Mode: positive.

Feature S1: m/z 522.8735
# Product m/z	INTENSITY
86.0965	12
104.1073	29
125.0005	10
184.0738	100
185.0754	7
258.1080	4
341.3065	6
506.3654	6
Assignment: By mass alone: 104.1073 C5H14NO+, 86.0965 C5H12N+. Possible markers: 104.1073 (choline). It comes off at 320 s.

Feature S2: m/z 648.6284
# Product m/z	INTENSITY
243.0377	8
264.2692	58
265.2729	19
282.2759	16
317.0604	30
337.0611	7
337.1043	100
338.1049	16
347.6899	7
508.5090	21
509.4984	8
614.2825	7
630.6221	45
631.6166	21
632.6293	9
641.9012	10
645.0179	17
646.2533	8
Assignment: The ion is C42H82NO3+. It comes off at 325 s.

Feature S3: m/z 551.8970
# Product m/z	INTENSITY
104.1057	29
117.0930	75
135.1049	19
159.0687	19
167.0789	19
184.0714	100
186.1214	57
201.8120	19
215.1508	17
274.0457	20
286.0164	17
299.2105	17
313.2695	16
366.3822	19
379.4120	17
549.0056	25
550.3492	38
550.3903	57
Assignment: Not annotated. It comes off at 325 s.

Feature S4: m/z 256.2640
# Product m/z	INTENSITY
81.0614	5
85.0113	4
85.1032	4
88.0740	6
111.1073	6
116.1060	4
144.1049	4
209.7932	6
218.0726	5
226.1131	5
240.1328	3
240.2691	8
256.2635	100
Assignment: C16H34NO+; most likely C16H33NO as [M+H]+. No structure assigned. It comes off at 341 s.

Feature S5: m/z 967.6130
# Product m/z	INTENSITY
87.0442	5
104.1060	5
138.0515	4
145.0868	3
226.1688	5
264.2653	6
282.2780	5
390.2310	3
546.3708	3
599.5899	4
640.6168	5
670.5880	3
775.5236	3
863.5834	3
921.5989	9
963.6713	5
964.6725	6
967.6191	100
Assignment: By mass alone: 104.1060 C5H14NO+, 87.0442 C4H7O2+. Possible markers: 104.1060 (choline). It comes off at 341 s.

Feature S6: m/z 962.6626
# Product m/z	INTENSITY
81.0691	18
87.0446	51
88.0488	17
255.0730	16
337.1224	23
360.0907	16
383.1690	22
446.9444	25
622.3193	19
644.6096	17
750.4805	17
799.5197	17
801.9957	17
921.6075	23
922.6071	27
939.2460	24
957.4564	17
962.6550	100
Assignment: By mass alone: 87.0446 C4H7O2+. It comes off at 342 s.

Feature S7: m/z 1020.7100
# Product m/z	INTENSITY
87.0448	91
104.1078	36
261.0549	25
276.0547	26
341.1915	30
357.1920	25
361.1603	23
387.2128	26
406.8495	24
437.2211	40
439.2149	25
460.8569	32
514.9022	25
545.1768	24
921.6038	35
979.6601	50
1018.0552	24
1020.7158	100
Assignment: By mass alone: 104.1078 C5H14NO+, 87.0448 C4H7O2+. Possible markers: 104.1078 (choline). It comes off at 348 s.

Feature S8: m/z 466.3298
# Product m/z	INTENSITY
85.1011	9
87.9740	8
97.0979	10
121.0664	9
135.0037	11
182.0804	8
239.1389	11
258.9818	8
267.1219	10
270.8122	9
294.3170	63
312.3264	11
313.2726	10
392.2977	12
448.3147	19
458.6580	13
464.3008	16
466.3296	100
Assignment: Best ion formula, uncertain: C23H49NO6P+. It comes off at 349 s.

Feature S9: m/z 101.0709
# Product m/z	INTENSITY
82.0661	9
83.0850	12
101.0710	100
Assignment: Best ion formula, uncertain: C4H9N2O+. It comes off at 350 s.

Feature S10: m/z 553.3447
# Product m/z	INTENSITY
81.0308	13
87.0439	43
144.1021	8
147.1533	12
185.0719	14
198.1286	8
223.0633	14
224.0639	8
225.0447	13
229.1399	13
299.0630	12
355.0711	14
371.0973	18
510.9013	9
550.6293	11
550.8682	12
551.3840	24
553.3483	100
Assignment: By mass alone: 87.0439 C4H7O2+. It comes off at 352 s.

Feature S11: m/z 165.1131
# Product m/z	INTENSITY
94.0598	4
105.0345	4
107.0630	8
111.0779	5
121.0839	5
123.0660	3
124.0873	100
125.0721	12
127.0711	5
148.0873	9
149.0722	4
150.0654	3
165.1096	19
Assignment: Formula candidates: C8H13N4+ (51% of fragment height). Under C8H13N4+: fragment formulas: 148.0873 C8H10N3+, 124.0873 C6H10N3+. It comes off at 356 s.

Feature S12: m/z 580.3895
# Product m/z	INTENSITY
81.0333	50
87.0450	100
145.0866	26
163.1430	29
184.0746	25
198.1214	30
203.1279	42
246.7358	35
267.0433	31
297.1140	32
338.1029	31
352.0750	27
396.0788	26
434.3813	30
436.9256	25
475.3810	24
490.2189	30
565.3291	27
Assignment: By mass alone: 163.1430 C7H19N2O2+, 145.0866 C7H13O3+, 87.0450 C4H7O2+. It comes off at 359 s.

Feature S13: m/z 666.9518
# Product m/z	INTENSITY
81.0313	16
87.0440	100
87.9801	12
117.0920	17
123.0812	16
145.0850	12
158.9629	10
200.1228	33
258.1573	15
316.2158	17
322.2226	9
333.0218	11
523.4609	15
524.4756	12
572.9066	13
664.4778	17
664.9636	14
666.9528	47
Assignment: By mass alone: 123.0812 C8H11O+, 117.0920 C6H13O2+, 87.0440 C4H7O2+. It comes off at 384 s.

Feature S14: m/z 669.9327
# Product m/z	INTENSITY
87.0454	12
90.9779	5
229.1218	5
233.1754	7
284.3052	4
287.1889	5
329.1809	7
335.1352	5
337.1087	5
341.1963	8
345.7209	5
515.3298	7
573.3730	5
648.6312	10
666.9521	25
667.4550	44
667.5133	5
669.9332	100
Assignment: By mass alone: 87.0454 C4H7O2+. It comes off at 384 s.

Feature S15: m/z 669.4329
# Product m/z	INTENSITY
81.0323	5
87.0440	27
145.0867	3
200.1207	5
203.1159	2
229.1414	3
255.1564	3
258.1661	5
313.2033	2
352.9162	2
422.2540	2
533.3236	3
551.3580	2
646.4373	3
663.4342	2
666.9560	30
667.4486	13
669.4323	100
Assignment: By mass alone: 145.0867 C7H13O3+, 87.0440 C4H7O2+. It comes off at 385 s.

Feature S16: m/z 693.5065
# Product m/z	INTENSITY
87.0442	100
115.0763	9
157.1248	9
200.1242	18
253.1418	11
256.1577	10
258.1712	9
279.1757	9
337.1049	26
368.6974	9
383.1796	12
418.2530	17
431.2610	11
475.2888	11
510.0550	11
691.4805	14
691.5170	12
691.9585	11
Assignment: By mass alone: 115.0763 C6H11O2+, 87.0442 C4H7O2+. It comes off at 393 s.

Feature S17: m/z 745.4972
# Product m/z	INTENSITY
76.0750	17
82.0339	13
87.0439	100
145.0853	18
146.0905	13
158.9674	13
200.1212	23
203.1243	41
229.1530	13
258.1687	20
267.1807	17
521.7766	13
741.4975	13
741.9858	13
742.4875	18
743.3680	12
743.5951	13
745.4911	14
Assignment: By mass alone: 87.0439 C4H7O2+, 76.0750 C3H10NO+. It comes off at 408 s.

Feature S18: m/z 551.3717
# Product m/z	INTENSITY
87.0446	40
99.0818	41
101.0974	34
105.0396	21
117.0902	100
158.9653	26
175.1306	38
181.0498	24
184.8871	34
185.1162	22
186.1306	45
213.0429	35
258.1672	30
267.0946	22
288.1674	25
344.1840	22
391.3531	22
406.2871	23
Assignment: By mass alone: 101.0974 C6H13O+, 99.0818 C6H11O+, 87.0446 C4H7O2+. It comes off at 409 s.

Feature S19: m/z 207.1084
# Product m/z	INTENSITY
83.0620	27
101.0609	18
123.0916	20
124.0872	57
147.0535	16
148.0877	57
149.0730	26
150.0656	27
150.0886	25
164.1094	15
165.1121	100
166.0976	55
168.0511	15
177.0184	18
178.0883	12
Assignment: By mass alone: 123.0916 C7H11N2+. It comes off at 413 s.

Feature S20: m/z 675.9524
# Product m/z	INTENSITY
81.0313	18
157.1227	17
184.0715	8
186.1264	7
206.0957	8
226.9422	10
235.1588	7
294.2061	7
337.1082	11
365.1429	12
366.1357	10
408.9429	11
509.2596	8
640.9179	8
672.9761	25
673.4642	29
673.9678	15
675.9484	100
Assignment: Precursor loses H2O + NH3 to 640.9179. It comes off at 416 s.

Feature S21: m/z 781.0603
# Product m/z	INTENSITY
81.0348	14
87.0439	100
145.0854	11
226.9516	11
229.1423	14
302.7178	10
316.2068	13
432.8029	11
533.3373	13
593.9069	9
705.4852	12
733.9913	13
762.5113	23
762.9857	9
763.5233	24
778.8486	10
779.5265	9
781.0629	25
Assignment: By mass alone: 87.0439 C4H7O2+, 81.0348 C5H5O+. It comes off at 419 s.

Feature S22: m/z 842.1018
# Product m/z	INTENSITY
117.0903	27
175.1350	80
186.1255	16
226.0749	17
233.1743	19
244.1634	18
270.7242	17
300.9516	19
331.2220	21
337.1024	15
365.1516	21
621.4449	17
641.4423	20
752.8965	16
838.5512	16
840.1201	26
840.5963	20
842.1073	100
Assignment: No annotation. It comes off at 420 s.

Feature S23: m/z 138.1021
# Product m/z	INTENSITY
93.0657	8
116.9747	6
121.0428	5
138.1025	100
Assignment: Best ion formula, uncertain: C7H12N3+. It comes off at 426 s.

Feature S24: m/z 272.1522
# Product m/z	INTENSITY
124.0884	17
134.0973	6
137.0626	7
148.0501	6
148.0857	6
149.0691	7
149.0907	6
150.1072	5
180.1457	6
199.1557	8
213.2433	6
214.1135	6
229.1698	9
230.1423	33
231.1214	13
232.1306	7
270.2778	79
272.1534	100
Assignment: Precursor loses C2H2O to 230.1423. By mass alone: 134.0973 C9H12N+. It comes off at 427 s.

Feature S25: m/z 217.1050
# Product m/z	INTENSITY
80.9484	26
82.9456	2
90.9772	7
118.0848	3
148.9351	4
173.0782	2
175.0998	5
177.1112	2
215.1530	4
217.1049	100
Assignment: Likely inorganic or metal-containing ion. Estimated probability 0.80. It comes off at 428 s.

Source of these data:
Instrument: impact
Sample: method: C18 reverse phase, ESI positive, Maxis Impact HD; run type: blank
Dataset: Malawi Legume Study
Repository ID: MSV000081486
